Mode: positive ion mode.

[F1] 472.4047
strong (>30%): 60.045 [C2H6NO+] 472.403 [precursor]
medium (5-30%): 56.050 [C3H6N+] 57.071 [C4H9+] 67.055 [C5H7+] 69.071 [C5H9+] 71.032 71.086 [C5H11+] 81.071 [C6H9+] 95.087 [C7H11+] 109.049 [C3H9O4+] 121.035 163.048 198.152 216.161 [C11H22NO3+] 282.281 [C18H36NO+] 290.850 300.292 [C18H38NO2+] 404.703
-> Tentatively the lipid Cer 27:1;O4 (C27H53NO5, [M+H]+). A better scan would help confirm this. (p = 0.60). Elutes at 424 s.

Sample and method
Organism or sample type: Mus musculus
Instrument: Q Exactive
Dataset: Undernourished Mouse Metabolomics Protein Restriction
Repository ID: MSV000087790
